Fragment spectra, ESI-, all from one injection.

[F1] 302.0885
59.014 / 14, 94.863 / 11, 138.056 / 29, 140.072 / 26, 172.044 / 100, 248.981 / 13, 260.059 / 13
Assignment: By mass alone: 140.072 C7H10NO2-, 138.056 C7H8NO2-, 59.014 C2H3O2-. Ranked ion formulas (unconfirmed): C13H20NO3S2- 0.49. CE 27.5.

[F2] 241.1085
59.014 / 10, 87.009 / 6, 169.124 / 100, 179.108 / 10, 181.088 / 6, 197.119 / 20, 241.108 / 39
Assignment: A weak lead: FA 12:3;O3, C12H18O5, [M-H]-. CE 27.5.
Fragment ions: 59.014: C2H3O2- | 87.009: C3H3O3- | 169.124: C10H17O2- (C2O3 lost) | 179.108: C11H15O2- (CH2O3 lost) | 181.088: C10H13O3- (C2H4O2 lost) | 197.119: C11H17O3- (CO2 lost) | 241.108: precursor

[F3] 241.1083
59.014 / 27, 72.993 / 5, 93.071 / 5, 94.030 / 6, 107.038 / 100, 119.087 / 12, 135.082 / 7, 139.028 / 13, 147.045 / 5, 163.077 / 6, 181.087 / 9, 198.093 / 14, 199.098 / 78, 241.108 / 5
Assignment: Likely formula C12H18O5 ([M-H]-, ion C12H17O5-). Some main peaks are unassigned, so the spectrum may be mixed. CE 27.5.

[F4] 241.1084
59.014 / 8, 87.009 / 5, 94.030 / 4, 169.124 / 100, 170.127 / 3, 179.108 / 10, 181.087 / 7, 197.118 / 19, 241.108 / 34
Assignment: A weak lead: FA 12:3;O3, C12H18O5, [M-H]-. CE 27.5.
Fragment ions: 59.014: C2H3O2- | 87.009: C3H3O3- | 169.124: C10H17O2- (C2O3 lost) | 179.108: C11H15O2- (CH2O3 lost) | 181.087: C10H13O3- (C2H4O2 lost) | 197.118: C11H17O3- (CO2 lost) | 241.108: precursor

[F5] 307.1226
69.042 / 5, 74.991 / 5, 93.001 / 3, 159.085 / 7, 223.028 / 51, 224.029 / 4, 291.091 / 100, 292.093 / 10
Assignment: Ranked ion formulas (unconfirmed): C13H23O6S- 0.49. CE 27.5.

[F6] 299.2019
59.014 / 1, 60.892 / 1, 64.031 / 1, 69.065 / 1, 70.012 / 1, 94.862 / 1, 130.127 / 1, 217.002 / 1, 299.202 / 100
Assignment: Likely formula C20H28O2 ([M-H]-, ion C20H27O2-). CE 27.5.

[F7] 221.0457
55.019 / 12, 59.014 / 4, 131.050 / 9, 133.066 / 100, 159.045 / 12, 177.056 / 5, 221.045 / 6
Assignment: Likely 2-Succinylbenzoate, O=C(O)CCC(=O)c1ccccc1C(=O)O (C11H10O5, [M-H]-). CE 27.5.
Fragment ions: 55.019: C3H3O- | 59.014: C2H3O2- acetate or sugar cross-ring ion | 131.050: C9H7O- (C2H2O4 lost) | 133.066: C9H9O- (C2O4 lost) | 159.045: C10H7O2- (CH2O3 lost) | 177.056: C10H9O3- (CO2 lost) | 221.045: precursor
Structure candidates for C11H10O5 [M-H]-, most likely first: 2-Succinylbenzoate, O=C(O)CCC(=O)c1ccccc1C(=O)O (74%) | not listed (26%)

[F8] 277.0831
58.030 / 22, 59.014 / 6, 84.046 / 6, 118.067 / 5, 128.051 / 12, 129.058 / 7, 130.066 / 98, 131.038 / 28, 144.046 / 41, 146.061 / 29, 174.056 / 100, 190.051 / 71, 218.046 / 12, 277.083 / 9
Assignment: Likely formula C13H14N2O5 ([M-H]-, ion C13H13N2O5-). CE 27.5.
Fragment ions: 58.030: C2H4NO- | 59.014: C2H3O2- | 84.046: C4H6NO- | 118.067: C8H8N- | 128.051: C9H6N- | 130.066: C9H8N- | 131.038: C8H5NO-• | 144.046: C9H6NO- | 146.061: C9H8NO- | 174.056: C10H8NO2- | 190.051: C10H8NO3- (C3H5NO2 lost) | 218.046: C11H8NO4- (C2H5NO lost) | 277.083: precursor
Structure candidates for C13H14N2O5 [M-H]-, most likely first: 2-acetamido-4-(2-formamidophenyl)-4-oxobutanoic acid, CC(=O)NC(CC(=O)c1ccccc1NC=O)C(=O)O (in silico) (5%) | CC(=O)NC(CC1(O)C(=O)Nc2ccccc21)C(=O)O (in silico) (4%) | CC(=O)N1C(C(=O)O)CC2(O)c3ccccc3NC12O (3%) | not listed (88%)

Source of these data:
Source given for the study: Lygodium japonicum
Acquired on: Q Exactive
Study: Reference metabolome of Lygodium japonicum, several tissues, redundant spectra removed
